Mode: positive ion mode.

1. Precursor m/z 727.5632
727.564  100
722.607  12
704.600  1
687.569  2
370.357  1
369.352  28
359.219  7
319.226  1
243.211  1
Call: Likely the lipid CE 20:4;O2 (C47H76O4, [M+Na]+). Another ion of the same compound would help confirm this. (p = 0.70). Observed at 8.6 min.
Annotated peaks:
- 359.219: C20H32NaO4+
- 369.352: C27H45+
- 727.564: precursor

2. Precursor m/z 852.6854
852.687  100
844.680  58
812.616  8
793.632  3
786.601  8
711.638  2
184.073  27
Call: Tentative composition C50H95NO7P+. Observed at 8.6 min.

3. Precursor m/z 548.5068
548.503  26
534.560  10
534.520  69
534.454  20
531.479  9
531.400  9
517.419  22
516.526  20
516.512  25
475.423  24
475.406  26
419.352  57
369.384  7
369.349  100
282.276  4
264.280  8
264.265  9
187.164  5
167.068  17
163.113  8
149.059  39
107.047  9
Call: Tentative composition C35H66NO3+. This scan alone may not settle the call. Much of the strong signal is not assigned to this ion. Observed at 8.6 min.

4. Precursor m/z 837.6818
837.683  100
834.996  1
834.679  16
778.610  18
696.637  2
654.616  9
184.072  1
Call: Likely formula C47H95N2O6P ([M+Na]+, ion C47H95N2NaO6P+). (p = 0.94). Observed at 8.4 min.
Annotated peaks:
- 696.637: C41H88NNaO3P+
- 778.610: C44H86NNaO6P+ (loss of C3H9N)
- 837.683: precursor

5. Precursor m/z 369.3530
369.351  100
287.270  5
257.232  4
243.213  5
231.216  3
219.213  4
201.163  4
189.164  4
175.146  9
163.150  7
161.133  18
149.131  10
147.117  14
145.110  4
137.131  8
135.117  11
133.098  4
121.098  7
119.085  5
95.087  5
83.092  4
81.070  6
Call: Ion formula C27H45+; adduct and structure open. This scan alone may not settle the call. Observed at 8.6 min.

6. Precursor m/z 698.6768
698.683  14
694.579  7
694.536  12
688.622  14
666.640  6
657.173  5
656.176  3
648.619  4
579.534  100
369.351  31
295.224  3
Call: Likely inorganic or metal-containing ion. (p = 0.80). Observed at 8.3 min.

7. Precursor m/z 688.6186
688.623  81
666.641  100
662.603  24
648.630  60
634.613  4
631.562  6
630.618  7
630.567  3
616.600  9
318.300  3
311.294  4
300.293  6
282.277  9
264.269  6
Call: Ion formula C42H83NNaO4+; adduct and structure open. Another ion of the same compound would help confirm this. Observed at 8.3 min.

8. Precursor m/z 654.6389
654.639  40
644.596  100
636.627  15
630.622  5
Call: Tentative composition C41H84NO4+. This scan alone may not settle the call. Much of the strong signal is not assigned to this ion. Observed at 8.5 min.

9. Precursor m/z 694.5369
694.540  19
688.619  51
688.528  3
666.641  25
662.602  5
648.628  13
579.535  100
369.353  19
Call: Likely inorganic or metal-containing ion. (p = 0.80). Observed at 8.3 min.

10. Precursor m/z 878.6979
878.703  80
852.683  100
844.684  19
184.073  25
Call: Likely the lipid PC O-44:5 (C52H96NO7P, [M+H]+). (p = 0.82). Observed at 8.6 min.
Annotated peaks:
- 184.073: C5H15NO4P+
- 852.683: C50H95NO7P+ (loss of C2H2)
- 878.703: precursor

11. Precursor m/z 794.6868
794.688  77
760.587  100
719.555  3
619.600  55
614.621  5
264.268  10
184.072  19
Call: Tentative composition C48H92NO7+. This scan alone may not settle the call. Observed at 8.4 min.

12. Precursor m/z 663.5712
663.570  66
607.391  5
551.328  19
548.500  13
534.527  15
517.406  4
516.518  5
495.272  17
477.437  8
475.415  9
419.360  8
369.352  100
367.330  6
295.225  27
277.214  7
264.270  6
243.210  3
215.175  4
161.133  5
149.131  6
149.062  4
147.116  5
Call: Likely formula C45H74O3 ([M+H]+, ion C45H75O3+). Likely class: Steroids and steroid derivatives. (p = 0.74). Observed at 8.6 min.
Annotated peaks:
- 147.116: C11H15+
- 161.133: C12H17+
- 295.225: C18H31O3+
- 369.352: C27H45+
- 475.415: C31H55O3+
- 663.570: precursor
Structure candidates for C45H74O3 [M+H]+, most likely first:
- CCCc1oc(CCCCCCCCC(=O)OC2CCC3(C)C(=CCC4C3CCC3(C)C(C(C)CCCC(C)C)CCC43)C2)c(C)c1C (0.09)
- CCCCc1cc(C)c(CCCCCCCCC(=O)OC2CCC3(C)C(=CCC4C3CCC3(C)C(C(C)CCCC(C)C)CCC43)C2)o1 (0.05)
- CCCCCc1oc(CCCCCCC(=O)OC2CCC3(C)C(=CCC4C3CCC3(C)C(C(C)CCCC(C)C)CCC43)C2)c(C)c1C (0.05)
- not listed (0.81)

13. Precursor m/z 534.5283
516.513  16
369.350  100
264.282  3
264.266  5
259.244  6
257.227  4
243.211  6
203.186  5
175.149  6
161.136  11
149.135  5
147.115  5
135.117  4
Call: Tentative composition C35H68NO2+. This scan alone may not settle the call. Much of the strong signal is not assigned to this ion. Observed at 8.6 min.

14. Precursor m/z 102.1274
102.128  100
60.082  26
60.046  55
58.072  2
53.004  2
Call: Tentative composition C6H16N+. This scan alone may not settle the call. Observed at 8.4 min.

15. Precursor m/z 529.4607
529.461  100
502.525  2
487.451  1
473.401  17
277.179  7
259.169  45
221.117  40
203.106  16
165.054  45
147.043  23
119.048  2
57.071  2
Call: Tentatively CCCCCCCCCCCCCCCCCCOC(=O)C=Cc1cc(C(C)(C)C)c(O)c(C(C)(C)C)c1 or a related isomer (C35H60O3, [M+H]+). Likely class: Fatty Acyls. (p = 0.69). Observed at 8.4 min.
Annotated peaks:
- 165.054: C9H9O3+
- 203.106: C13H15O2+
- 221.117: C13H17O3+
- 259.169: C17H23O2+
- 277.179: C17H25O3+
- 473.401: C31H53O3+ (loss of C4H8)
- 529.461: precursor
Structure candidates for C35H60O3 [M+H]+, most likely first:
- CCCCCCCCCCCCCCCCCCOC(=O)C=Cc1cc(C(C)(C)C)c(O)c(C(C)(C)C)c1 (0.69)
- not listed (0.31)

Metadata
Sample origin: Mus musculus
Sample: treatment: maternal Western high-fat diet, no BPA; time: 10 months; material: plasma
Title: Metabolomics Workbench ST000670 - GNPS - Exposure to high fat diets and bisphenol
